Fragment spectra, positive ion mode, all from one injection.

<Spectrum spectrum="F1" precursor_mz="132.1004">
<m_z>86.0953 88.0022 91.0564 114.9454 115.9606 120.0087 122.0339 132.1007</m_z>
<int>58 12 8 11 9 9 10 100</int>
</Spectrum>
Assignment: Ion formula probably C6H14NO2+. This scan alone may not settle the call. Retention time: 7.6 min.

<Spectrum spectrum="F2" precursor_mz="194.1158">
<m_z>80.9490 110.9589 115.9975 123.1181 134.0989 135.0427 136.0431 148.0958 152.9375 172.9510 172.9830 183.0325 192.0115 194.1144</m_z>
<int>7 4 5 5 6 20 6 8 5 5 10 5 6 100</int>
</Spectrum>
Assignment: Ion formula probably C11H16NO2+. This scan alone may not settle the call. Retention time: 7.7 min.

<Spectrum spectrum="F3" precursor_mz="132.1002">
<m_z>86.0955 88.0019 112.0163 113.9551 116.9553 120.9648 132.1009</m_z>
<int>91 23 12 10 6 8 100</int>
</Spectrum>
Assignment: Losses from the precursor: CH2O2 to 86.0955. Low-mass fragments fit 86.0955 C5H12N+. Retention time: 7.6 min.

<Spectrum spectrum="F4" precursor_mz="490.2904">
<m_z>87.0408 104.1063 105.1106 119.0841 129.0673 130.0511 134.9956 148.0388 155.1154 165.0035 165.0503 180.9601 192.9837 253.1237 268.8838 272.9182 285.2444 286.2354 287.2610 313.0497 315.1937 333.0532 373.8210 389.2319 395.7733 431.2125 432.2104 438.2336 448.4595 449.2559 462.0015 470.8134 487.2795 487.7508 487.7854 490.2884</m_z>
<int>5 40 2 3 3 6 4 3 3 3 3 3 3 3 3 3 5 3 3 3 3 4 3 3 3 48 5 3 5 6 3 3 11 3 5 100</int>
<label>"" "C5H14NO+" "" "C9H11+" "" "" "" "C8H6NO2+" "" "" "" "" "" "" "" "" "" "C16H32NO3+" "" "" "C20H27O3+" "" "" "" "" "C19H37NaO7P+ loss of C3H9N" "C18H36NNaO7P+ loss of C4H10" "" "" "" "" "" "" "" "" "C22H46NNaO7P+ precursor"</label>
</Spectrum>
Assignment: A weak lead: LPC 14:0, C22H46NO7P, [M+Na]+. Retention time: 7.7 min.

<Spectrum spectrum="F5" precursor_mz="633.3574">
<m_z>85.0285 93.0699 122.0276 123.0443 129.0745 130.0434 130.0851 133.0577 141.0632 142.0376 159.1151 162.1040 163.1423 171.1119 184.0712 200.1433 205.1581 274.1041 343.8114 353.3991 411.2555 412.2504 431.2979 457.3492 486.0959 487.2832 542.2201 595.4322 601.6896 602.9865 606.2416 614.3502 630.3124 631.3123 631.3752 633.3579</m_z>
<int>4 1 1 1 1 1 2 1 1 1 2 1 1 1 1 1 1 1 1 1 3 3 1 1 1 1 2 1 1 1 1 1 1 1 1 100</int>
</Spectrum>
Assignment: Low-mass fragments fit 163.1423 C7H19N2O2+, 159.1151 C12H15+, 93.0699 C7H9+, 85.0285 C4H5O2+. Retention time: 7.6 min.

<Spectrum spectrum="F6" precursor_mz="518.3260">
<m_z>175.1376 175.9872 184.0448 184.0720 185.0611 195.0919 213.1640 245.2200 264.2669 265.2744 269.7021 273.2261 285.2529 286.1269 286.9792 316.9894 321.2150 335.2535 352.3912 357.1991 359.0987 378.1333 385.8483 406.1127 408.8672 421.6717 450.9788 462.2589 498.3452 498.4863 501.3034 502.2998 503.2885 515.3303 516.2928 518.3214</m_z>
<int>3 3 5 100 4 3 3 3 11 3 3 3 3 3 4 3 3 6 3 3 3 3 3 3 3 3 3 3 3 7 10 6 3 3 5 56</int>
<label>"" "" "" "C5H15NO4P+" "" "" "" "" "C18H34N+" "" "" "" "" "" "" "" "" "C21H35O3+" "" "" "" "" "" "" "" "" "" "" "" "" "" "" "" "" "" "C26H49NO7P+ precursor"</label>
</Spectrum>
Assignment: Ion C26H49NO7P+, likely [M+H]+ of C26H48NO7P; structure open. Class: Glycerophospholipids. This scan alone may not settle the call. Retention time: 7.7 min.

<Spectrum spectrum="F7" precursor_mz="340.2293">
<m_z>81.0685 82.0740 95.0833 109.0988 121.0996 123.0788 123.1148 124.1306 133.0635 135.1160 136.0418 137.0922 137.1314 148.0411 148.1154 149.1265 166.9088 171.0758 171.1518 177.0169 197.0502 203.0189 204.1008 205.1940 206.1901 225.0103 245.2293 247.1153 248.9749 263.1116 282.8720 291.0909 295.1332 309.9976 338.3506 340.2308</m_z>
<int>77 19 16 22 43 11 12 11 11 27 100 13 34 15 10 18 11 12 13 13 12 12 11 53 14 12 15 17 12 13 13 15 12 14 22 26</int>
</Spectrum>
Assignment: The ion is C19H34NO2S+. Retention time: 7.6 min.

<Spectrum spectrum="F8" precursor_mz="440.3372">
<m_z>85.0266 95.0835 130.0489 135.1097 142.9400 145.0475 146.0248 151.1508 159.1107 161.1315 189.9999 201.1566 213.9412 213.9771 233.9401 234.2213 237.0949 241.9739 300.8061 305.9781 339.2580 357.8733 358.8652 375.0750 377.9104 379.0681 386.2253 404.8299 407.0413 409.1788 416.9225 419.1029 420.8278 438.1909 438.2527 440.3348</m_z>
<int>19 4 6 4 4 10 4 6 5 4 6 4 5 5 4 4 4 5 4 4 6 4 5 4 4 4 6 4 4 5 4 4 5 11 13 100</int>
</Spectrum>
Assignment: Ion formula probably C25H46NO5+. This scan alone may not settle the call. Retention time: 7.7 min.

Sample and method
Species: Mus musculus
Acquired on: Bruker impact HD (Q-TOF)
Preparation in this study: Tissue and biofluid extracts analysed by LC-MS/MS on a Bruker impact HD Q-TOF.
Study design: Metabolomics of maternal and fetal tissues and biofluids in a mouse maternal immune stimulation (MIA) model at embryonic day 17.5. Dams were injected with saline or poly(I:C), and many organs were sampled to study the fetomaternal metabolome and the microbiome's role.
Sample metadata: time: embryonic day 17.5
Data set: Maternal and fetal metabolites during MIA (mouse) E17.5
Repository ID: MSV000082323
